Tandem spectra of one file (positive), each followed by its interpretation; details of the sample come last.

{"Title": "F1", "PrecursorMz": 355.2838, "ChargeState": "1+", "masses": [57.0343,67.0549,69.0705,71.0498,73.0474,75.0446,81.0704,83.0860,85.0653,91.0578,93.0704,95.0860,97.1016,99.0809,107.0859,109.1015,121.1014,123.1170,135.1168,145.0859,263.2367,285.0093], "heights": [44,32,21,68,43,21,50,21,26,100,16,84,16,31,16,54,28,18,18,25,26,80], "ion": ["C3H5O+","C5H7+","C5H9+","C4H7O+","","C3H7O2+","C6H9+","C6H11+","C5H9O+","","C7H9+","C7H11+","C7H13+","C6H11O+","C8H11+","C8H13+","","C9H15+","C10H15+","C7H13O3+","C18H31O+",""]}
ID: Likely formula C21H38O4 ([M+H]+, ion C21H39O4+). Retention 11.9 min.

{"Title": "F2", "PrecursorMz": 461.2659, "ChargeState": "1+", "masses": [57.0343,67.0550,69.0706,71.0499,79.0548,81.0705,93.0704,95.0860,98.9846,107.0859,109.1015,121.1014,123.1170,133.1013,135.1169,147.1168,149.1326,155.0104,161.1325,173.0209,289.2522,307.2630], "heights": [15,14,6,19,6,20,10,24,35,14,16,43,7,6,28,6,11,100,7,10,18,21], "ion": ["C3H5O+","C5H7+","C5H9+","C4H7O+","C6H7+","C6H9+","C7H9+","C7H11+","H4O4P+","C8H11+","C8H13+","","C9H15+","C10H13+","C10H15+","C11H15+","C11H17+","C3H8O5P+","C12H17+","C3H10O6P+","","C20H35O2+"]}
ID: Best ion formula, uncertain: C23H42O7P+. Retention 12.0 min.
Chance of each structure for C23H41O7P [M+H]+: CCCCCC=CCC=CCC=CCCCCC(=O)OCC(O)COP(=O)(O)OCC (32%) | CCC=CCC=CCC=CCCCCCCCC(=O)OCC(O)COP(=O)(O)OCC (15%) | not listed (53%)

{"Title": "F3", "PrecursorMz": 504.3083, "ChargeState": "1+", "masses": [57.0343,67.0550,71.0499,72.0451,81.0705,95.0860,98.9846,107.0859,109.1015,121.1014,135.1169,149.1327,155.0103,173.0208,184.0731,276.2680,289.2524,307.2626,332.2944,350.3049,430.2706,486.2968], "heights": [12,8,9,55,14,21,14,8,12,27,17,8,49,10,8,10,32,24,100,76,12,17], "ion": ["C3H5O+","C5H7+","C4H7O+","C3H6NO+","C6H9+","C7H11+","H4O4P+","C8H11+","C8H13+","","C10H15+","C11H17+","C3H8O5P+","C3H10O6P+","C5H15NO4P+","","C20H33O+","","","","",""]}
ID: Best ion formula, uncertain: C25H47NO7P+. Retention 12.0 min.

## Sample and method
Study organism: Bathymodiolus antarcticus|1684310
Mass spectrometer: Q Exactive
Preparation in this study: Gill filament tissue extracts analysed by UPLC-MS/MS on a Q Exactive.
Run details: material: gill filament
Study: MetaboLights MTBLS746 - GNPS Spatial metabolomics of in situ, host-microbe interactions (UPLC-MS/MS assay)
